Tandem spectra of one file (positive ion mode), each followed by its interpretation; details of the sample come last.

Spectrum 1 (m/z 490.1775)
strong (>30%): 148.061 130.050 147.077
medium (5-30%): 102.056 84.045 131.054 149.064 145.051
Reads as magnesium adduct ion (MgC17H30N4O11+). Estimated probability 0.56. Retention 0.3 min.

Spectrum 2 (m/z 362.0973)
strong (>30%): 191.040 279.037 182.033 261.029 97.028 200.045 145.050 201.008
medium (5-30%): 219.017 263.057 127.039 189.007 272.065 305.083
Precursor loses C6H10O5 to 200.045, C6H12O6 to 182.033. No confident formula. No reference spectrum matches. Retention 0.4 min.

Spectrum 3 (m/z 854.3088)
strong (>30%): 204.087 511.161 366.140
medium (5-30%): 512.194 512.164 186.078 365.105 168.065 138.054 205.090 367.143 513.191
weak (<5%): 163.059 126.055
Likely Glycan LNFP I, CC(=O)NC1C(OC2C(O)C(CO)OC(OC3C(CO)OC(O)C(O)C3O)C2O)OC(CO)C(O)C1OC1OC(CO)C(O)C(O)C1OC1OC(C)C(O)C(O)C1O or a close isomer (C32H55NO25, [M+H]+). This scan alone may not settle the call. Estimated probability 0.83. Retention 0.5 min.
Structure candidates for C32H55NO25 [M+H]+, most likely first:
CC(=O)NC1C(OC2C(CO)OC(OC3C(CO)OC(O)C(O)C3O)C(O)C2O)OC(CO)C(OC2OC(CO)C(O)C(O)C2O)C1OC1OC(C)C(O)C(O)C1O: 0.04
Glycan LNFP III, CC(=O)NC1C(OC2C(O)C(CO)OC(OC3C(CO)OC(O)C(O)C3O)C2O)OC(CO)C(OC2OC(CO)C(O)C(O)C2O)C1OC1OC(C)C(O)C(O)C1O: 0.04
Glycan LNFP I, CC(=O)NC1C(OC2C(O)C(CO)OC(OC3C(CO)OC(O)C(O)C3O)C2O)OC(CO)C(O)C1OC1OC(CO)C(O)C(O)C1OC1OC(C)C(O)C(O)C1O: 0.04
Lacto-N-fucopentaose-2, CC(=O)NC1C(OC2C(O)C(CO)OC(OC(C(O)CO)C(O)C(O)C=O)C2O)OC(CO)C(OC2OC(C)C(O)C(O)C2O)C1OC1OC(CO)C(O)C(O)C1O: 0.04
CC(=O)NC1C(OC2C(O)C(CO)OC(OC3C(CO)OC(O)C(O)C3O)C2O)OC(CO)C(OC2OC(C)C(O)C(O)C2O)C1OC1OC(CO)C(O)C(O)C1O: 0.03
not listed: 0.81
Assigned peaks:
126.055: C6H8NO2+
138.054: C7H8NO2+
163.059: C6H11O5+
168.065: C8H10NO3+
204.087: C8H14NO5+
365.105: C24H15NO3+•
366.140: C14H24NO10+

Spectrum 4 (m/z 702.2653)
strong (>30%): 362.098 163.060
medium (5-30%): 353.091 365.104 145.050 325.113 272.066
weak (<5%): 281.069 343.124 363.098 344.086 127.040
Best ion formula, uncertain: C24H48NO22+. This ion alone may not settle the call. Estimated probability 0.61. Retention 0.6 min.
Assigned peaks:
127.040: C6H7O3+
145.050: C6H9O4+
163.060: C6H11O5+
325.113: C12H21O10+
343.124: C12H23O11+
353.091: C9H21O14+
362.098: C18H18O8+•

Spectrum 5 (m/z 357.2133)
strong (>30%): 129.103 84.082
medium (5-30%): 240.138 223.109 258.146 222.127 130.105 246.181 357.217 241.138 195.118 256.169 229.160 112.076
Best ion formula, uncertain: C16H29N4O5+. This scan alone may not settle the call. Retention 0.6 min.

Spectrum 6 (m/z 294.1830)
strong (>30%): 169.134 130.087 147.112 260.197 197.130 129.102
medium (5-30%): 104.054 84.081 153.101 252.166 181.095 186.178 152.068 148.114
By mass alone: 169.134 C9H17N2O+, 130.087 C6H12NO2+, 84.081 C5H10N+. No confident formula. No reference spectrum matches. Retention 2.8 min.

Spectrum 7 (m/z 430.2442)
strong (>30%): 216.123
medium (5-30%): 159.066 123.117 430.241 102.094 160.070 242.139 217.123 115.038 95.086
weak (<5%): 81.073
Likely COC(=O)CCC(=O)OCCN1C(C)(C)CC(OC(=O)CCC(=O)OC)CC1(C)C (C21H35NO8, [M+H]+). Estimated probability 0.75. Retention 3.4 min.
Structure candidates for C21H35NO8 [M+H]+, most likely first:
COC(=O)CCC(=O)OCCN1C(C)(C)CC(OC(=O)CCC(=O)OC)CC1(C)C: 0.75
not listed: 0.25
Assigned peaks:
95.086: C7H11+
115.038: C5H7O3+ (piece *C(=O)CCC(=O)OC)
123.117: C9H15+
159.066: C7H11O4+ (piece *CCOC(=O)CCC(=O)OC)
216.123: C10H18NO4+
242.139: C12H20NO4+
430.241: C21H36NO8+ precursor

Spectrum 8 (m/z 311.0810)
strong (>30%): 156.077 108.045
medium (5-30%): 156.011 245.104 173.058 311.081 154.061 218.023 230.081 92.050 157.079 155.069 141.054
Likely Sulfadimethoxine, COc1cc(NS(=O)(=O)c2ccc(N)cc2)nc(OC)n1 (C12H14N4O4S, [M+H]+). Likely class: Benzene and substituted derivatives. Estimated probability 0.78. Retention 3.8 min.
Structure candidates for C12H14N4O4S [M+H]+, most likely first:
Sulfadimethoxine, COc1cc(NS(=O)(=O)c2ccc(N)cc2)nc(OC)n1: 0.78
sulphamoprine, COc1cc(OC)nc(NS(=O)(=O)c2ccc(N)cc2)n1: 0.09
Sulfadoxine, COc1ncnc(NS(=O)(=O)c2ccc(N)cc2)c1OC: 0.05
not listed: 0.08
Assigned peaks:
92.050: C6H6N+ (piece *c1ccc(N)cc1)
108.045: C6H6NO+
141.054: C7H9O3+
154.061: C6H8N3O2+ (piece *Nc1cc(OC)nc(OC)n1)
156.011: C6H6NO2S+ (piece *S(=O)(=O)c1ccc(N)cc1)
156.077: C6H10N3O2+ (piece *Nc1cc(OC)nc(OC)n1)
173.058: C9H7N3O+•
218.023: C6H8N3O4S+ (piece *S(=O)(=O)Nc1cc(OC)nc(OC)n1)
245.104: C12H13N4O2+ (loss of H2O2S)
311.081: C12H15N4O4S+ precursor

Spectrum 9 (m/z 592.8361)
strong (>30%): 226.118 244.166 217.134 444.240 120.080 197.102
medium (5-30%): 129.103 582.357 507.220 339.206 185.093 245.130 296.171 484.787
By mass alone: 129.103 C6H13N2O+, 120.080 C8H10N+. No confident formula. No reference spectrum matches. Retention 4.0 min.

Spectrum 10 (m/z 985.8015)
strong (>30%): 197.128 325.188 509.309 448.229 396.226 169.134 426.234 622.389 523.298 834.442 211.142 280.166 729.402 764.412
By mass alone: 169.134 C9H17N2O+. No confident formula. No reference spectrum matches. Retention 4.5 min.

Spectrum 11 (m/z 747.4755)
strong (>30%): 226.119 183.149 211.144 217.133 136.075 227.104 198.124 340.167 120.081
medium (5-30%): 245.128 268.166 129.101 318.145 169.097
By mass alone: 169.097 C8H13N2O2+, 120.081 C8H10N+. No confident formula. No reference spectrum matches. Retention 4.7 min.

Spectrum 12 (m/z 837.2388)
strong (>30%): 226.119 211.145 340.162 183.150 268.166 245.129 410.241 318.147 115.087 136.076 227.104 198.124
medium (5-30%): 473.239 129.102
By mass alone: 136.076 C8H10NO+, 115.087 C5H11N2O+. No confident formula. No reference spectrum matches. Retention 4.7 min.

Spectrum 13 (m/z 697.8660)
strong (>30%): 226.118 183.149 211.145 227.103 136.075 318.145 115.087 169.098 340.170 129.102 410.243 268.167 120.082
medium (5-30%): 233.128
By mass alone: 129.102 C6H13N2O+, 115.087 C5H11N2O+. No confident formula. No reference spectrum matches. Retention 4.7 min.

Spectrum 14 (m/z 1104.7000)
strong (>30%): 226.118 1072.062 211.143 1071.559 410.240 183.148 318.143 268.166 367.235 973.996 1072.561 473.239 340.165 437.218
No confident formula. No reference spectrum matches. Retention 4.7 min.

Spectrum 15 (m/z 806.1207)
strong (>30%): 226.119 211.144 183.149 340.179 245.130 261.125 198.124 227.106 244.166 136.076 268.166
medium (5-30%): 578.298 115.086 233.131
By mass alone: 136.076 C8H10NO+, 115.086 C5H11N2O+. No confident formula. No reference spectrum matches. Retention 4.9 min.

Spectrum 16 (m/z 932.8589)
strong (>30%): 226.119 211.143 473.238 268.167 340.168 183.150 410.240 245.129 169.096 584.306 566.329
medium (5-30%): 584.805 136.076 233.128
Best ion formula, uncertain: C59H114NO6+. This scan alone may not settle the call. Retention 4.9 min.

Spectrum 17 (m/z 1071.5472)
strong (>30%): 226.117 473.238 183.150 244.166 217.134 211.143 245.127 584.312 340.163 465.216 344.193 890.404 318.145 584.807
No confident formula. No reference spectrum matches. Retention 4.9 min.

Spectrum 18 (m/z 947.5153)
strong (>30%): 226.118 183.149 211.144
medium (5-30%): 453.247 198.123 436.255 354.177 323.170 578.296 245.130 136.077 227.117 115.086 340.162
No confident formula. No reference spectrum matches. Retention 5.0 min.

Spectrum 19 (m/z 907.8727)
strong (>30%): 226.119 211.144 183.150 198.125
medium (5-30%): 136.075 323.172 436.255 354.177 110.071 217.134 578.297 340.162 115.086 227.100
By mass alone: 115.086 C5H11N2O+, 110.071 C5H8N3+. No confident formula. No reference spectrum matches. Retention 5.1 min.

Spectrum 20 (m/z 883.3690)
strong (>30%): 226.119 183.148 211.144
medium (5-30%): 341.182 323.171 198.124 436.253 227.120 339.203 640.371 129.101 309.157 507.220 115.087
No confident formula. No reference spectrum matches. Retention 5.1 min.

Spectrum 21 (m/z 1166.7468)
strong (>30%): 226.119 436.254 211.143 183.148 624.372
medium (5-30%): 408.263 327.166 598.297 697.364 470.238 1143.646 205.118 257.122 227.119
No confident formula. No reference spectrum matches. Retention 5.2 min.

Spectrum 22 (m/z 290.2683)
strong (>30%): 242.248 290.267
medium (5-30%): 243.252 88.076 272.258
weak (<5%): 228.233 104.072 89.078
Best ion formula, uncertain: C16H36NO3+. This scan alone may not settle the call. Estimated probability 0.83. Retention 5.4 min.
Assigned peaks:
88.076: C4H10NO+
228.233: C14H30NO+ (loss of C2H6O2)
242.248: C15H32NO+ (loss of CH4O2)
272.258: C16H34NO2+ (loss of H2O)
290.267: C16H36NO3+ precursor

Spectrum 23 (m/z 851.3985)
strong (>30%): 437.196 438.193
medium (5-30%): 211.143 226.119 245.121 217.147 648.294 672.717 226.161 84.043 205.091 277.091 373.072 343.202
Best ion formula, uncertain: C48H60NaO12+. This scan alone may not settle the call. Estimated probability 0.77. Retention 5.8 min.
Assigned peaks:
226.119: C12H18O4+•
277.091: C11H17O8+
343.202: C23H28NaO+
438.193: C31H27NaO+•

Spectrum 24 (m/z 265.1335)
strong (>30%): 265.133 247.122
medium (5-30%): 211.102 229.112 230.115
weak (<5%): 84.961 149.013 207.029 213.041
Best ion formula, uncertain: C17H17N2O+. This scan alone may not settle the call. Estimated probability 0.78. Retention 6.1 min.
Assigned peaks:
247.122: C17H15N2+ (loss of H2O)
265.133: C17H17N2O+ precursor

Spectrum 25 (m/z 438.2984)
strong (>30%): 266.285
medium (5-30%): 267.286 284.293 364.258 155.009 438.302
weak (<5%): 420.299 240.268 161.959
A weak lead: LPE O-16:1, C21H44NO6P, [M+H]+. This scan alone may not settle the call. Estimated probability 0.55. Retention 6.6 min.
Assigned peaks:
240.268: C16H34N+
266.285: C18H36N+
438.302: C21H45NO6P+ precursor

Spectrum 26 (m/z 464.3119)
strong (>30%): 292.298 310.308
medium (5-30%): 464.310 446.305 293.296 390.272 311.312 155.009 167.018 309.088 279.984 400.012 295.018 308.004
A weak lead: LPE O-18:2, C23H46NO6P, [M+H]+. Estimated probability 0.61. Retention 6.8 min.
Assigned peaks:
155.009: C3H8O5P+
292.298: C20H38N+
446.305: C23H45NO5P+ (loss of H2O)
464.310: C23H47NO6P+ precursor

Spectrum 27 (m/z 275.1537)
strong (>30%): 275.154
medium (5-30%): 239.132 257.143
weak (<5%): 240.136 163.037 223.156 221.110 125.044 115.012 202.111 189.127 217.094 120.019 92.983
Precursor loses H2O to 257.143, 2 H2O to 239.132. No confident formula. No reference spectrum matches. Retention 6.9 min.

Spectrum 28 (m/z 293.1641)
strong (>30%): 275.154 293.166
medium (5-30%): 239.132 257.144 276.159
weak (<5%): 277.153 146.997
Precursor loses H2O to 275.154. Ranked ion formulas (unconfirmed): C19H21N2O+ 0.77. If right, neutral C19H20N2O, [M+H]+. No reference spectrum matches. Retention 7.0 min.

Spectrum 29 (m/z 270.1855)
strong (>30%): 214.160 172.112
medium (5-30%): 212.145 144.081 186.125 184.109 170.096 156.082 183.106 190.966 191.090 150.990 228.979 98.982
Best ion formula, uncertain: C18H24NO+. This scan alone may not settle the call. Estimated probability 0.87. Retention 7.1 min.
Assigned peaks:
144.081: C10H10N+
156.082: C11H10N+
170.096: C12H12N+
172.112: C12H14N+ (loss of C6H10O)
214.160: C15H20N+ (loss of C3H4O)

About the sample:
Source: Homo sapiens
Acquired on: maXis
Method: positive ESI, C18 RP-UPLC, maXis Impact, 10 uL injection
Extract: methanol-water (4:1)
Material: breast milk
Clinical group: healthy
Accession: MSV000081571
